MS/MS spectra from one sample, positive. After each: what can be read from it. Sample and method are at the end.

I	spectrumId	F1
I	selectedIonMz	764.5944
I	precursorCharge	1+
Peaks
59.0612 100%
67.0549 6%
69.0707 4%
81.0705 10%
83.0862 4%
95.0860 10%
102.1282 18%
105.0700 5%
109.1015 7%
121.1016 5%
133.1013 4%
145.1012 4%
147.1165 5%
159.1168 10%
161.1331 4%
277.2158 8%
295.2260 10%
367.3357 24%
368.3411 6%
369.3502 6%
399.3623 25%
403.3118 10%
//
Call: By mass alone: 121.1016 C9H13+, 109.1015 C8H13+, 105.0700 C8H9+, 102.1282 C6H16N+, 95.0860 C7H11+, 81.0705 C6H9+, 67.0549 C5H7+, 59.0612 C2H7N2+. tR 10.9 min.

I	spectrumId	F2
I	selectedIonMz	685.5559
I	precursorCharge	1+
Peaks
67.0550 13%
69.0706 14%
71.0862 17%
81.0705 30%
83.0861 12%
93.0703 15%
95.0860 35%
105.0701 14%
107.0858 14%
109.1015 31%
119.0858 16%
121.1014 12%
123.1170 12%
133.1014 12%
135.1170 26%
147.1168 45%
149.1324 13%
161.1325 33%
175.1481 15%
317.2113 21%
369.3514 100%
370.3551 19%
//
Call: A weak lead: CE 18:3;O, C45H74O3, [M+Na]+. This ion alone may not settle the call. (p = 0.52). tR 10.8 min.
Peak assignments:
- m/z 67.0550 C5H7+
- m/z 69.0706 C5H9+
- m/z 71.0862 C5H11+
- m/z 81.0705 C6H9+
- m/z 83.0861 C6H11+
- m/z 93.0703 C7H9+
- m/z 95.0860 C7H11+
- m/z 105.0701 C8H9+
- m/z 107.0858 C8H11+
- m/z 109.1015 C8H13+
- m/z 119.0858 C9H11+
- m/z 121.1014 C9H13+
- m/z 123.1170 C9H15+
- m/z 133.1014 C10H13+
- m/z 135.1170 C10H15+
- m/z 147.1168 C11H15+
- m/z 149.1324 C11H17+
- m/z 161.1325 C12H17+
- m/z 175.1481 C13H19+

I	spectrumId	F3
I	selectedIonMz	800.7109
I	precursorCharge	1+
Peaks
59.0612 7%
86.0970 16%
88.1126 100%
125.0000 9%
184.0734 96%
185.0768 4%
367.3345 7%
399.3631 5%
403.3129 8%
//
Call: By mass alone: 88.1126 C5H14N+, 86.0970 C5H12N+, 59.0612 C2H7N2+. tR 10.9 min.

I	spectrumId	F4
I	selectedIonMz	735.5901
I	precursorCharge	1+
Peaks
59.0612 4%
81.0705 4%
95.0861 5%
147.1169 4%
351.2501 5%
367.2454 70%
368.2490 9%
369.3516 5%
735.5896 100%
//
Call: Likely formula C46H80O5 ([M+Na]+, ion C46H80NaO5+). This ion alone may not settle the call. (p = 0.75). tR 10.9 min.
Peak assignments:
- m/z 81.0705 C6H9+
- m/z 95.0861 C7H11+
- m/z 147.1169 C11H15+
- m/z 351.2501 C19H36NaO4+
- m/z 735.5896 precursor

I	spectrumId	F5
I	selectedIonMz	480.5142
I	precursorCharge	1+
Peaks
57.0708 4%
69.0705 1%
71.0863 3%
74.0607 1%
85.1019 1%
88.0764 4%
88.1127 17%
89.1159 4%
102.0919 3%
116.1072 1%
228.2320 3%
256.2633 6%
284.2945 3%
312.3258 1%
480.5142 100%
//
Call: Ion formula probably C32H66NO+. This scan alone may not settle the call. (p = 0.63). tR 10.8 min.
Ranked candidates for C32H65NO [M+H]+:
- CCCCCCCCCCCCCCCCCCCCCCCCCCC(=O)NCCCCC (in silico), p=0.06
- N-hexadecylhexadecanamide, CCCCCCCCCCCCCCCCNC(=O)CCCCCCCCCCCCCCC, p=0.05
- N-tetradecyloctadecanamide, CCCCCCCCCCCCCCCCCC(=O)NCCCCCCCCCCCCCC, p=0.04
- something else, p=0.85
Peak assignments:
- m/z 57.0708 C4H9+
- m/z 69.0705 C5H9+
- m/z 71.0863 C5H11+
- m/z 74.0607 C3H8NO+
- m/z 85.1019 C6H13+
- m/z 88.0764 C4H10NO+
- m/z 88.1127 C5H14N+
- m/z 102.0919 C5H12NO+
- m/z 116.1072 C6H14NO+
- m/z 228.2320 C14H30NO+
- m/z 256.2633 C16H34NO+
- m/z 284.2945 C18H38NO+ (C14H28 lost)
- m/z 312.3258 C20H42NO+ (C12H24 lost)
- m/z 480.5142 precursor

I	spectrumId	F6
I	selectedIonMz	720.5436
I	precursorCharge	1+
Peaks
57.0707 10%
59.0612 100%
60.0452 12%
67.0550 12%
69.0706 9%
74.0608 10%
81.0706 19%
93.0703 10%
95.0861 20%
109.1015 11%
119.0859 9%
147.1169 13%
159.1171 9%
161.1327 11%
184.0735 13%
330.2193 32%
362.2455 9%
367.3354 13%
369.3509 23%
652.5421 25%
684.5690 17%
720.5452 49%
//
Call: Ion formula probably C40H75NNaO8+. This ion alone may not settle the call. (p = 0.65). tR 10.9 min.
Peak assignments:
- m/z 57.0707 C4H9+
- m/z 60.0452 C2H6NO+
- m/z 67.0550 C5H7+
- m/z 69.0706 C5H9+
- m/z 74.0608 C3H8NO+
- m/z 81.0706 C6H9+
- m/z 93.0703 C7H9+
- m/z 95.0861 C7H11+
- m/z 109.1015 C8H13+
- m/z 119.0859 C9H11+
- m/z 147.1169 C11H15+
- m/z 159.1171 C12H15+
- m/z 161.1327 C12H17+
- m/z 720.5452 precursor

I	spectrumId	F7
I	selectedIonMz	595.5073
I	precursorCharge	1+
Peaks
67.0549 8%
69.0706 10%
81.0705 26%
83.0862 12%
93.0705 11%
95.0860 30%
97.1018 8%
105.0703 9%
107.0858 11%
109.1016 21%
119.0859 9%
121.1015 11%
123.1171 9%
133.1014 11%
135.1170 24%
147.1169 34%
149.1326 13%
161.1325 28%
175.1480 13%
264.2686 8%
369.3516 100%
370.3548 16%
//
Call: Formula candidates: C40H67O3+ (95% of fragment height). Top candidate: [M+H]+ of C40H66O3. If C40H67O3+: fragment formulas: 369.3516 C27H45+, 175.1480 C13H19+, 161.1325 C12H17+, 149.1326 C11H17+, 147.1169 C11H15+, 135.1170 C10H15+, 133.1014 C10H13+, 123.1171 C9H15+, 121.1015 C9H13+, 119.0859 C9H11+, 109.1016 C8H13+, 107.0858 C8H11+, 105.0703 C8H9+, 97.1018 C7H13+, 95.0860 C7H11+, 93.0705 C7H9+, 83.0862 C6H11+, 81.0705 C6H9+, 69.0706 C5H9+, 67.0549 C5H7+. tR 10.9 min.

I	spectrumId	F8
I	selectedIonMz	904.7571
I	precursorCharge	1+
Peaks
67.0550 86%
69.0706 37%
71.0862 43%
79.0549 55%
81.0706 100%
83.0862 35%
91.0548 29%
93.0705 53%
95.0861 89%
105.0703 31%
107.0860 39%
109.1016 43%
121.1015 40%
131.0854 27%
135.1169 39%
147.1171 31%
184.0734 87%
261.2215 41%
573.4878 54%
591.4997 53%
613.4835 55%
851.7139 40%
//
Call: By mass alone: 147.1171 C11H15+, 135.1169 C10H15+, 121.1015 C9H13+, 109.1016 C8H13+, 107.0860 C8H11+, 105.0703 C8H9+, 95.0861 C7H11+, 93.0705 C7H9+, 91.0548 C7H7+, 83.0862 C6H11+, 81.0706 C6H9+, 79.0549 C6H7+, 71.0862 C5H11+, 69.0706 C5H9+, 67.0550 C5H7+. Often a marker: 91.0548 (benzyl or tropylium); isomers are possible. tR 10.9 min.

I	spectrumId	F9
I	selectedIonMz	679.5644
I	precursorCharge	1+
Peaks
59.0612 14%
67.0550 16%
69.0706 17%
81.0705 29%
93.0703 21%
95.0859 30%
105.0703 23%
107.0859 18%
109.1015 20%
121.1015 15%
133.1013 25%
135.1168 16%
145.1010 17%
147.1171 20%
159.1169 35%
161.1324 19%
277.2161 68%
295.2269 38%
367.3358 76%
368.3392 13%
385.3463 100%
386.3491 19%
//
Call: Ion formula probably C45H75O4+. Class: Steroids and steroid derivatives. (p = 0.74). tR 10.9 min.
Peak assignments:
- m/z 67.0550 C5H7+
- m/z 69.0706 C5H9+
- m/z 81.0705 C6H9+
- m/z 93.0703 C7H9+
- m/z 95.0859 C7H11+
- m/z 105.0703 C8H9+
- m/z 107.0859 C8H11+
- m/z 109.1015 C8H13+
- m/z 121.1015 C9H13+
- m/z 133.1013 C10H13+
- m/z 135.1168 C10H15+
- m/z 145.1010 C11H13+
- m/z 147.1171 C11H15+
- m/z 159.1169 C12H15+
- m/z 161.1324 C12H17+
- m/z 277.2161 C18H29O2+
- m/z 295.2269 C18H31O3+
- m/z 367.3358 C27H43+
- m/z 385.3463 C27H45O+

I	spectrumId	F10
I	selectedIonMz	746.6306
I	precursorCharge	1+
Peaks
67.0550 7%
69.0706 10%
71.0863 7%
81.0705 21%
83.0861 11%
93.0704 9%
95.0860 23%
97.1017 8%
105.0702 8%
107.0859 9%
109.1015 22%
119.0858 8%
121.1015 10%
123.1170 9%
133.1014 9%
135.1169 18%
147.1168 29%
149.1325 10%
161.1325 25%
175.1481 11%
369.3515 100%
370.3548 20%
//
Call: Formula candidates: C46H84NO6+ (94% of fragment height). Top candidate: [M+NH4]+ of C46H80O6. If C46H84NO6+: peaks explained: 369.3515 C27H45+, 175.1481 C13H19+, 161.1325 C12H17+, 149.1325 C11H17+, 147.1168 C11H15+, 135.1169 C10H15+, 133.1014 C10H13+, 123.1170 C9H15+, 121.1015 C9H13+, 119.0858 C9H11+, 109.1015 C8H13+, 107.0859 C8H11+, 105.0702 C8H9+, 97.1017 C7H13+, 95.0860 C7H11+, 93.0704 C7H9+, 83.0861 C6H11+, 81.0705 C6H9+, 71.0863 C5H11+, 69.0706 C5H9+, 67.0550 C5H7+. tR 10.8 min.

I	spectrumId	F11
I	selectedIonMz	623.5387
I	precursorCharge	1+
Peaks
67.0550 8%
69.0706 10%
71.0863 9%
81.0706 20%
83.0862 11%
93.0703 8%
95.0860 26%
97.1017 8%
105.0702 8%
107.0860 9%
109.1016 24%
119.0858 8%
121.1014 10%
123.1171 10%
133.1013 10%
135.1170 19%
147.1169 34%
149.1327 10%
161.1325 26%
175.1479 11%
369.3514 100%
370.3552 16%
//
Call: A weak lead: CE 15:2;O, C42H70O3, [M+H]+. (p = 0.53). tR 10.9 min.
Peak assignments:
- m/z 67.0550 C5H7+
- m/z 69.0706 C5H9+
- m/z 71.0863 C5H11+
- m/z 81.0706 C6H9+
- m/z 83.0862 C6H11+
- m/z 93.0703 C7H9+
- m/z 95.0860 C7H11+
- m/z 97.1017 C7H13+
- m/z 105.0702 C8H9+
- m/z 107.0860 C8H11+
- m/z 109.1016 C8H13+
- m/z 119.0858 C9H11+
- m/z 121.1014 C9H13+
- m/z 123.1171 C9H15+
- m/z 133.1013 C10H13+
- m/z 135.1170 C10H15+
- m/z 147.1169 C11H15+
- m/z 149.1327 C11H17+
- m/z 161.1325 C12H17+
- m/z 175.1479 C13H19+
- m/z 369.3514 C27H45+

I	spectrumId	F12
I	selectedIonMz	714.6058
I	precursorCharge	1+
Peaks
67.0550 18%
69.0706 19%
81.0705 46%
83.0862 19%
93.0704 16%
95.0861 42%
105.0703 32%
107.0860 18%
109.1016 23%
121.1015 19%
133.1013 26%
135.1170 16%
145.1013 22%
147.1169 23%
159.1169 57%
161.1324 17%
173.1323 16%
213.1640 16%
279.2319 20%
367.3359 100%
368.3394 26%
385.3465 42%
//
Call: Likely formula C45H76O5 ([M+NH4]+, ion C45H80NO5+). Class: Steroids and steroid derivatives. (p = 0.81). tR 10.8 min.
Peak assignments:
- m/z 67.0550 C5H7+
- m/z 69.0706 C5H9+
- m/z 81.0705 C6H9+
- m/z 83.0862 C6H11+
- m/z 93.0704 C7H9+
- m/z 95.0861 C7H11+
- m/z 105.0703 C8H9+
- m/z 107.0860 C8H11+
- m/z 109.1016 C8H13+
- m/z 121.1015 C9H13+
- m/z 133.1013 C10H13+
- m/z 135.1170 C10H15+
- m/z 145.1013 C11H13+
- m/z 147.1169 C11H15+
- m/z 159.1169 C12H15+
- m/z 161.1324 C12H17+
- m/z 173.1323 C13H17+
- m/z 213.1640 C16H21+
- m/z 279.2319 C18H31O2+
- m/z 367.3359 C27H43+
- m/z 385.3465 C27H45O+

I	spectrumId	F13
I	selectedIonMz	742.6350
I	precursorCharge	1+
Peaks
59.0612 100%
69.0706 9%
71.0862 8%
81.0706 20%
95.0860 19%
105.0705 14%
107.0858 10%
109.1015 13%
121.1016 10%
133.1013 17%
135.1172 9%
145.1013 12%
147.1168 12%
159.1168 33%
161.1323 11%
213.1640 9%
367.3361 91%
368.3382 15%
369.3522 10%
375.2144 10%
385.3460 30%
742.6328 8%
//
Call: By mass alone: 145.1013 C11H13+, 135.1172 C10H15+, 133.1013 C10H13+, 121.1016 C9H13+, 109.1015 C8H13+, 107.0858 C8H11+, 105.0705 C8H9+, 95.0860 C7H11+, 81.0706 C6H9+, 71.0862 C5H11+, 69.0706 C5H9+, 59.0612 C2H7N2+. tR 10.8 min.

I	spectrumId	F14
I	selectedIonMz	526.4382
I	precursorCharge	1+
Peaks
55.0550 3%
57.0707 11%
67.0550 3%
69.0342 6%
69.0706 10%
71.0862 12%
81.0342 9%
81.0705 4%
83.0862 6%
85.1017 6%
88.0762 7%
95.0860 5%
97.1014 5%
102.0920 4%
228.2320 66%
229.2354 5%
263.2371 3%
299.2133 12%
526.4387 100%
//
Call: Formula candidates: C31H61NO3P+ (93% of fragment height). By mass alone: 97.1014 C7H13+, 95.0860 C7H11+, 88.0762 C4H10NO+, 85.1017 C6H13+, 83.0862 C6H11+, 81.0705 C6H9+, 71.0862 C5H11+, 69.0706 C5H9+, 57.0707 C4H9+, 55.0550 C4H7+. tR 10.9 min.

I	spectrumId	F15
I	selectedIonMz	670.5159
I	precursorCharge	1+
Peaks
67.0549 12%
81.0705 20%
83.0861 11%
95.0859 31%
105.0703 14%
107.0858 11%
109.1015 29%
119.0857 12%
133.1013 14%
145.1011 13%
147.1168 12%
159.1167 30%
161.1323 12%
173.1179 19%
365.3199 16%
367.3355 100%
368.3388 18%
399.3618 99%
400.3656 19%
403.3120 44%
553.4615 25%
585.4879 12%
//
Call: By mass alone: 133.1013 C10H13+, 119.0857 C9H11+, 109.1015 C8H13+, 107.0858 C8H11+, 105.0703 C8H9+, 95.0859 C7H11+, 83.0861 C6H11+, 81.0705 C6H9+, 67.0549 C5H7+. tR 10.9 min.

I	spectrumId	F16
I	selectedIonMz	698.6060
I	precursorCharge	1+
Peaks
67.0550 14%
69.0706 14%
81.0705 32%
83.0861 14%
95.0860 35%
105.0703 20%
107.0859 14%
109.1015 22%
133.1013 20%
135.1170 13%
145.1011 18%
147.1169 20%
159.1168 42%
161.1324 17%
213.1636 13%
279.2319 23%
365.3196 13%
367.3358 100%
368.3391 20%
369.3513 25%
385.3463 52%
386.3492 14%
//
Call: Likely formula C45H76O4 ([M+NH4]+, ion C45H80NO4+). Class: Steroids and steroid derivatives. (p = 0.80). tR 10.9 min.
Peak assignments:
- m/z 67.0550 C5H7+
- m/z 69.0706 C5H9+
- m/z 81.0705 C6H9+
- m/z 83.0861 C6H11+
- m/z 95.0860 C7H11+
- m/z 105.0703 C8H9+
- m/z 107.0859 C8H11+
- m/z 109.1015 C8H13+
- m/z 133.1013 C10H13+
- m/z 135.1170 C10H15+
- m/z 145.1011 C11H13+
- m/z 147.1169 C11H15+
- m/z 159.1168 C12H15+
- m/z 161.1324 C12H17+
- m/z 213.1636 C16H21+
- m/z 279.2319 C18H31O2+
- m/z 365.3196 C27H41+
- m/z 367.3358 C27H43+
- m/z 369.3513 C27H45+
- m/z 385.3463 C27H45O+

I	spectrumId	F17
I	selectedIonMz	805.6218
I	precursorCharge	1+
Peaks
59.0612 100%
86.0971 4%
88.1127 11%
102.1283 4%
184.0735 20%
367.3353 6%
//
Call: By mass alone: 88.1127 C5H14N+, 59.0612 C2H7N2+. tR 10.9 min.

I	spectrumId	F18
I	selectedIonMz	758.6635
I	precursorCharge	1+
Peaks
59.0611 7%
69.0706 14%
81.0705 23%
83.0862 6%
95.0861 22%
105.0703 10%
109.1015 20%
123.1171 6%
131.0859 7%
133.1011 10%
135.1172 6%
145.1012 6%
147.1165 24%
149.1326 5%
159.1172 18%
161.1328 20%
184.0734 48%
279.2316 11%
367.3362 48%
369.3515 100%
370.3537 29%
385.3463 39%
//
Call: By mass alone: 161.1328 C12H17+, 159.1172 C12H15+, 149.1326 C11H17+, 135.1172 C10H15+, 131.0859 C10H11+, 123.1171 C9H15+, 109.1015 C8H13+, 105.0703 C8H9+, 95.0861 C7H11+, 83.0862 C6H11+, 81.0705 C6H9+, 69.0706 C5H9+, 59.0611 C2H7N2+. tR 10.9 min.

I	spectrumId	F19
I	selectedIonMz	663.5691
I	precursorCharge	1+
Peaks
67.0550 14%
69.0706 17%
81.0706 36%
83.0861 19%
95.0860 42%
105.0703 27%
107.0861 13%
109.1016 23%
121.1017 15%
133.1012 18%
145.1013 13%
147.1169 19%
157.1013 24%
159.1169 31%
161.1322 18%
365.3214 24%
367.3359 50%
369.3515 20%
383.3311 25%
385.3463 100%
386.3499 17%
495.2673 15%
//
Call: Likely formula C45H74O3 ([M+H]+, ion C45H75O3+). Class: Steroids and steroid derivatives. (p = 0.81). tR 10.9 min.
Peak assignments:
- m/z 67.0550 C5H7+
- m/z 69.0706 C5H9+
- m/z 81.0706 C6H9+
- m/z 83.0861 C6H11+
- m/z 95.0860 C7H11+
- m/z 105.0703 C8H9+
- m/z 107.0861 C8H11+
- m/z 109.1016 C8H13+
- m/z 121.1017 C9H13+
- m/z 133.1012 C10H13+
- m/z 145.1013 C11H13+
- m/z 147.1169 C11H15+
- m/z 157.1013 C12H13+
- m/z 159.1169 C12H15+
- m/z 161.1322 C12H17+
- m/z 365.3214 C27H41+
- m/z 367.3359 C27H43+
- m/z 369.3515 C27H45+
- m/z 383.3311 C27H43O+
- m/z 385.3463 C27H45O+

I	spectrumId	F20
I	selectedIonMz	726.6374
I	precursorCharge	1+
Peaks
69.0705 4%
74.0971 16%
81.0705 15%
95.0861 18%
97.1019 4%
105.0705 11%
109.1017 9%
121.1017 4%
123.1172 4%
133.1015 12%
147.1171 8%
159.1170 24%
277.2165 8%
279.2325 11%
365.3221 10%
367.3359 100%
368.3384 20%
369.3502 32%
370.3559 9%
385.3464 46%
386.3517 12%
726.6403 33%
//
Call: A weak lead: CE 20:2;O2, C47H80O4, [M+NH4]+. (p = 0.66). tR 10.9 min.
Peak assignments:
- m/z 69.0705 C5H9+
- m/z 81.0705 C6H9+
- m/z 95.0861 C7H11+
- m/z 97.1019 C7H13+
- m/z 105.0705 C8H9+
- m/z 109.1017 C8H13+
- m/z 121.1017 C9H13+
- m/z 123.1172 C9H15+
- m/z 133.1015 C10H13+
- m/z 147.1171 C11H15+
- m/z 159.1170 C12H15+
- m/z 277.2165 C18H29O2+
- m/z 279.2325 C18H31O2+
- m/z 365.3221 C27H41+
- m/z 367.3359 C27H43+
- m/z 369.3502 C27H45+
- m/z 385.3464 C27H45O+
- m/z 726.6403 precursor

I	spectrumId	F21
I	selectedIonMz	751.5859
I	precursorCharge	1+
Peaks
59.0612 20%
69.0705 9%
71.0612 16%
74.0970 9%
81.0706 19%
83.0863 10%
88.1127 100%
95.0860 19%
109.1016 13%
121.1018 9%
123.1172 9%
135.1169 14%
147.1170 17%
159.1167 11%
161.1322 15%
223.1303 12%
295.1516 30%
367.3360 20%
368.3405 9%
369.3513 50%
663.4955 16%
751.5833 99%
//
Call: By mass alone: 147.1170 C11H15+, 123.1172 C9H15+, 121.1018 C9H13+, 109.1016 C8H13+, 95.0860 C7H11+, 88.1127 C5H14N+, 83.0863 C6H11+, 81.0706 C6H9+, 74.0970 C4H12N+, 71.0612 C3H7N2+, 69.0705 C5H9+, 59.0612 C2H7N2+. tR 10.9 min.

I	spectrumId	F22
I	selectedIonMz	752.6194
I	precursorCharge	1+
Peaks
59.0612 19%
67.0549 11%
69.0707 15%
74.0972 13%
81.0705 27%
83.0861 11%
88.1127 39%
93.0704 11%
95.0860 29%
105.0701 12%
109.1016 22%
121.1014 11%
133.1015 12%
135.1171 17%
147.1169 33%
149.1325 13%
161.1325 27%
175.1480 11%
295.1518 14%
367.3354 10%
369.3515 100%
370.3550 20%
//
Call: Ion formula probably C46H83NNaO5+. This ion alone may not settle the call. (p = 0.69). tR 10.8 min.
Peak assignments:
- m/z 67.0549 C5H7+
- m/z 69.0707 C5H9+
- m/z 74.0972 C4H12N+
- m/z 81.0705 C6H9+
- m/z 83.0861 C6H11+
- m/z 88.1127 C5H14N+
- m/z 93.0704 C7H9+
- m/z 95.0860 C7H11+
- m/z 105.0701 C8H9+
- m/z 109.1016 C8H13+
- m/z 121.1014 C9H13+
- m/z 133.1015 C10H13+
- m/z 135.1171 C10H15+
- m/z 147.1169 C11H15+
- m/z 149.1325 C11H17+
- m/z 161.1325 C12H17+
- m/z 175.1480 C13H19+
- m/z 295.1518 C14H24NaO5+

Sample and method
Organism: Homo sapiens
Preparation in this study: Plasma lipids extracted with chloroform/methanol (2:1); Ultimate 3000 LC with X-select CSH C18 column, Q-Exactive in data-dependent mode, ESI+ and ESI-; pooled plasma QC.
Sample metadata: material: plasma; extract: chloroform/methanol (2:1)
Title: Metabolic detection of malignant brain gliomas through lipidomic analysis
